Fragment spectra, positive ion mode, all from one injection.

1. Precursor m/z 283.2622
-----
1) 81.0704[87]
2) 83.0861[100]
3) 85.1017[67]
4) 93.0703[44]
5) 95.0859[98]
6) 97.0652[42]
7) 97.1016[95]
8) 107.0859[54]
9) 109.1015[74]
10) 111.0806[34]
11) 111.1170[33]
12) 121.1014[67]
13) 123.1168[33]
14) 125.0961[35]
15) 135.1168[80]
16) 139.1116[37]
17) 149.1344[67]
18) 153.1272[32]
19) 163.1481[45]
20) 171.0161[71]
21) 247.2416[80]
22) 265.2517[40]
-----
C18H35O2+; most likely C18H34O2 as [M+H]+. No structure assigned. Class: Fatty Acyls. It comes off at 325 s.
Peak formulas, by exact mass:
  81.0704 C6H9+
  83.0861 C6H11+
  85.1017 C6H13+ loss of C12H22O2
  93.0703 C7H9+ loss of C11H26O2
  95.0859 C7H11+ loss of C11H24O2
  97.0652 C6H9O+ loss of C12H26O
  97.1016 C7H13+ loss of C11H22O2
  107.0859 C8H11+ loss of C10H24O2
  109.1015 C8H13+ loss of C10H22O2
  111.0806 C7H11O+ loss of C11H24O
  111.1170 C8H15+ loss of C10H20O2
  121.1014 C9H13+ loss of C9H22O2
  123.1168 C9H15+ loss of C9H20O2
  125.0961 C8H13O+ loss of C10H22O
  135.1168 C10H15+ loss of C8H20O2
  139.1116 C9H15O+ loss of C9H20O
  153.1272 C10H17O+ loss of C8H18O

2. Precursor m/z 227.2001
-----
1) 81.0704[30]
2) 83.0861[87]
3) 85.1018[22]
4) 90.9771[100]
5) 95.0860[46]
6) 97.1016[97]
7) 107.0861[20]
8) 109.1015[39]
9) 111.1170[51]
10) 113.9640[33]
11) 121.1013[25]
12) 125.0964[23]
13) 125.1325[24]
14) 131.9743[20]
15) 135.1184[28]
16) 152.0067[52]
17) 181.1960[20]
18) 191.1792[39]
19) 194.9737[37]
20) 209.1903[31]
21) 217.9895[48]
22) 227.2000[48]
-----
C14H27O2+; most likely C14H26O2 as [M+H]+. No structure assigned. It comes off at 325 s.
Peak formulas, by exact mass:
  81.0704 C6H9+ loss of C8H18O2
  83.0861 C6H11+ loss of C8H16O2
  85.1018 C6H13+ loss of C8H14O2
  95.0860 C7H11+ loss of C7H16O2
  97.1016 C7H13+ loss of C7H14O2
  107.0861 C8H11+ loss of C6H16O2
  109.1015 C8H13+ loss of C6H14O2
  111.1170 C8H15+ loss of C6H12O2
  121.1013 C9H13+ loss of C5H14O2
  125.0964 C8H13O+ loss of C6H14O
  125.1325 C9H17+ loss of C5H10O2
  181.1960 C13H25+ loss of CH2O2
  191.1792 C14H23+ loss of 2 H2O
  209.1903 C14H25O+ loss of H2O
  227.2000 precursor

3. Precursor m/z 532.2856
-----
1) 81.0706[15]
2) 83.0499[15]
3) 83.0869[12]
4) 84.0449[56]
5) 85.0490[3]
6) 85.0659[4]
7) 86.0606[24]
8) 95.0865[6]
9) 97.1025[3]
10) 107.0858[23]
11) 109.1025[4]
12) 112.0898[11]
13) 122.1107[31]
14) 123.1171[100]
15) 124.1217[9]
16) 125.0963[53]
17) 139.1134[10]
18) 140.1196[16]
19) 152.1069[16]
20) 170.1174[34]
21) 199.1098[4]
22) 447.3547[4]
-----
Fragments with one fitting formula: 125.0963 C8H13O+, 123.1171 C9H15+, 107.0858 C8H11+, 95.0865 C7H11+, 86.0606 C4H8NO+, 84.0449 C4H6NO+, 83.0499 C5H7O+, 81.0706 C6H9+. Possible markers: 84.0449 (glutamate or glutamine fragment). Tentative formulas, best first: C36H38NO3+, score 0.12; C22H47NO11P+, score 0.09. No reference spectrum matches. It comes off at 327 s.

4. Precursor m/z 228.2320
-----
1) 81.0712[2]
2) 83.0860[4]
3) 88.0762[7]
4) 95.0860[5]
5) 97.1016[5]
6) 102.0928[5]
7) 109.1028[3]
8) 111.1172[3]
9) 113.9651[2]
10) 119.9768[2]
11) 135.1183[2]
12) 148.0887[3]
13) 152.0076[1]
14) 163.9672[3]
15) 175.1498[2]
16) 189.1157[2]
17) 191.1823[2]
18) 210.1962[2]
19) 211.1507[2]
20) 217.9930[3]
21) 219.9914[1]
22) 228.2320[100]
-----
C14H30NO+; most likely C14H29NO as [M+H]+. No structure assigned. It comes off at 327 s.

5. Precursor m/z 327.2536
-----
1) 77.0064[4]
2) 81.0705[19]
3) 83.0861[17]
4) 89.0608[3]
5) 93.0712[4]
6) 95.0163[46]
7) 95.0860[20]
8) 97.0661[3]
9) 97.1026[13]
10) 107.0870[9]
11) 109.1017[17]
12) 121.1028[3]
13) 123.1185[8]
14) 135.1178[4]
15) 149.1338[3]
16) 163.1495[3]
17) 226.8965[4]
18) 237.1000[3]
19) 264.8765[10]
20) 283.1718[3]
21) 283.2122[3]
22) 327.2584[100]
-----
Fragments with one fitting formula: 135.1178 C10H15+, 109.1017 C8H13+, 95.0860 C7H11+, 83.0861 C6H11+, 81.0705 C6H9+. Formula: undetermined. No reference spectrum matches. It comes off at 327 s.

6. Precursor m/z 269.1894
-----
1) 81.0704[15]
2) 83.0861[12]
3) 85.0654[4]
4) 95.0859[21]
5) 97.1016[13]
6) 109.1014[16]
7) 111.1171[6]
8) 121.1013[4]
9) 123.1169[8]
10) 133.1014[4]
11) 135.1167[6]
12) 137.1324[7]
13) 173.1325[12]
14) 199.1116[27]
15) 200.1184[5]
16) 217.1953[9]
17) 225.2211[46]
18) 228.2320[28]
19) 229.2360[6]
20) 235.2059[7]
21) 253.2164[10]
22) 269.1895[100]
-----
Best ion formula, uncertain: C19H25O+. This scan alone may not settle the call. It comes off at 327 s.
Peak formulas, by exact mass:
  81.0704 C6H9+ loss of C13H16O
  83.0861 C6H11+ loss of C13H14O
  85.0654 C5H9O+ loss of C14H16
  95.0859 C7H11+ loss of C12H14O
  97.1016 C7H13+ loss of C12H12O
  109.1014 C8H13+ loss of C11H12O
  111.1171 C8H15+ loss of C11H10O
  121.1013 C9H13+ loss of C10H12O
  123.1169 C9H15+ loss of C10H10O
  133.1014 C10H13+ loss of C9H12O
  135.1167 C10H15+ loss of C9H10O
  137.1324 C10H17+ loss of C9H8O
  173.1325 C13H17+ loss of C6H8O
  199.1116 C14H15O+ loss of C5H10
  269.1895 precursor

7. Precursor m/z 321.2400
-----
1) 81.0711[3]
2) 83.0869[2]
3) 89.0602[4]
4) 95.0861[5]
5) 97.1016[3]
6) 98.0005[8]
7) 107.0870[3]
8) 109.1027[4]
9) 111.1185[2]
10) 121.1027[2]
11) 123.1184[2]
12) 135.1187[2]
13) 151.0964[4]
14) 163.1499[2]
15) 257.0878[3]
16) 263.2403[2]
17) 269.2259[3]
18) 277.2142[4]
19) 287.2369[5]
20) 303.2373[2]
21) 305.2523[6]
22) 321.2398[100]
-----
C18H34NaO3+; most likely C18H34O3 as [M+Na]+. No structure assigned. It comes off at 328 s.

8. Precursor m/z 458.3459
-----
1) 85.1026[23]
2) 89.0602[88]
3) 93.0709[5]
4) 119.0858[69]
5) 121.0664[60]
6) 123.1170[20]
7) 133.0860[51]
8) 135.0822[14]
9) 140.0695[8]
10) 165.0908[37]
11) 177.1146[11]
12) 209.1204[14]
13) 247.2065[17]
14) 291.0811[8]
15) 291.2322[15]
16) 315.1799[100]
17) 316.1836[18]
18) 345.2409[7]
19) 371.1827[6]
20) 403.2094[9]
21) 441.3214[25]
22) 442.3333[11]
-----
[M+NH4]+ of C25H44O6; a weak lead is CCCCCCCCCc1ccc(OCCOCCOCCOCCOCCO)cc1 or something close to it. Class: Benzene and substituted derivatives. It comes off at 329 s.
Candidates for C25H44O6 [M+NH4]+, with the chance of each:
  0.28 CCCCCCC(C)(C)c1ccc(OCCOCCOCCOCCOCCO)cc1
  0.14 CCCCCCCCCc1ccc(OCCOCCOCCOCCOCCO)cc1
  0.58 none of these
Peak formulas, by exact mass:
  93.0709 C7H9+
  119.0858 C9H11+
  123.1170 C9H15+
  165.0908 C10H13O2+
  209.1204 C15H15N+•
  247.2065 C17H27O+
  315.1799 C16H27O6+ loss of C9H21N
  441.3214 C25H45O6+ loss of NH3

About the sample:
Sample origin: Homo sapiens
Acquired on: Q Exactive
Preparation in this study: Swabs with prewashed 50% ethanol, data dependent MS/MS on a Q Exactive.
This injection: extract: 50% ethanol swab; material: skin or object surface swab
Title: MS Group 4 Person 4.1 through 4.4
